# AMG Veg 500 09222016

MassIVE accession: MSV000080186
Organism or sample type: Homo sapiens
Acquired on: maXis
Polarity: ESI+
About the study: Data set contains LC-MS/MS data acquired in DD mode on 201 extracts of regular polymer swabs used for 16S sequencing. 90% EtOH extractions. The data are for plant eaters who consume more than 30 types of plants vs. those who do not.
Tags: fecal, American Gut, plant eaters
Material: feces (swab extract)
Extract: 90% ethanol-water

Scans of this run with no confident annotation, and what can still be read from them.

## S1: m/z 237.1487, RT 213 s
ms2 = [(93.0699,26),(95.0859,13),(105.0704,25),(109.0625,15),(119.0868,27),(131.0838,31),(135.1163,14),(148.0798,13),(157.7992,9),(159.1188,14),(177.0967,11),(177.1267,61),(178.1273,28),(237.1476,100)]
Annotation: Ion formula C14H21O3+; adduct and structure open.

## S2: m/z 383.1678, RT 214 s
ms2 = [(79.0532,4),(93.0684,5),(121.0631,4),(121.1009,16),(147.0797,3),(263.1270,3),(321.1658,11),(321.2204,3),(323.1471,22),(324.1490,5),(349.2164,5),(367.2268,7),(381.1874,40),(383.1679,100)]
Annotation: Likely formula C17H28O8 ([M+Na]+, ion C17H28NaO8+).

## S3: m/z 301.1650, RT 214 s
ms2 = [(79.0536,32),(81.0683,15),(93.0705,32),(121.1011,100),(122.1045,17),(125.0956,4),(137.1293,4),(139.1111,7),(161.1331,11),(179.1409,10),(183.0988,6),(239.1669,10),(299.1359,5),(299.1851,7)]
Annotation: Likely formula C15H24O6 ([M+H]+, ion C15H25O6+). This scan alone may not settle the call. Confidence 0.84.
Peaks: 79.0536: C6H7+; 93.0705: C7H9+; 121.1011: C9H13+; 125.0956: C8H13O+; 139.1111: C9H15O+

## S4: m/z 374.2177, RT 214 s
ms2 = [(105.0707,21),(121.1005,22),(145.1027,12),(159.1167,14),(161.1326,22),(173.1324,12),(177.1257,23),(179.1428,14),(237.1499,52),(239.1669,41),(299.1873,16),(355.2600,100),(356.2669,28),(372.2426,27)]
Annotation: Ion formula C18H32NO7+; adduct and structure open. Another ion of the same compound would help confirm this.

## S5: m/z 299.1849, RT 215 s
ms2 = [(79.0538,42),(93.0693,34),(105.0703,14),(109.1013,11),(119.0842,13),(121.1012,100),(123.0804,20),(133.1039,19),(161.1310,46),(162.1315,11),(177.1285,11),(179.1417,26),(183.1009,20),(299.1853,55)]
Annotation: Tentatively Artemether, COC1OC2OC3(C)CCC4C(C)CCC(C1C)C24OO3 (C16H26O5, [M+H]+). This scan alone may not settle the call. Confidence 0.54.
Ranked candidates for C16H26O5 [M+H]+: Artemether, COC1OC2OC3(C)CCC4C(C)CCC(C1C)C24OO3 (0.54); COC1OC(OC(C)=O)C23OCCC2C(C)CCC3C1C (0.15); [(E)-10-acetyloxy-6-oxododec-7-enyl] acetate, CCC(CC=CC(=O)CCCCCOC(C)=O)OC(C)=O (0.03); not listed (0.28)
Peaks: 79.0538: C6H7+; 93.0693: C7H9+; 105.0703: C8H9+; 109.1013: C8H13+; 119.0842: C9H11+; 121.1012: C9H13+; 123.0804: C8H11O+; 161.1310: C12H17+; 179.1417: C12H19O+; 183.1009: C10H15O3+; 299.1853: C16H27O5+ (precursor)

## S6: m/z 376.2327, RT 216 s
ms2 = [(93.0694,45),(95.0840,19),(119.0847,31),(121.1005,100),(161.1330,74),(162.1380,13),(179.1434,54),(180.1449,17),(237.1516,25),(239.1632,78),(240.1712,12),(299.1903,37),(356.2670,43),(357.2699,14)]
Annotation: Ion formula C18H34NO7+; adduct and structure open. This scan alone may not settle the call.

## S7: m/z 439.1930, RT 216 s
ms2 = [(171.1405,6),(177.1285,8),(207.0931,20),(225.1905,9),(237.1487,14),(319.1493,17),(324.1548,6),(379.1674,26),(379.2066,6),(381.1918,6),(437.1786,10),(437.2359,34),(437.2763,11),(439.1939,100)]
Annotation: Best ion formula, uncertain: C20H32NaO9+. This scan alone may not settle the call.

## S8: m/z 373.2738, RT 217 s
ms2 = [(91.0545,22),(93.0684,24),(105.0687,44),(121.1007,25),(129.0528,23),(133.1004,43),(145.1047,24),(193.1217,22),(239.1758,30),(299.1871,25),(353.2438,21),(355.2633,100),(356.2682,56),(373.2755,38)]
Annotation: Ion formula C24H37O3+; adduct and structure open.
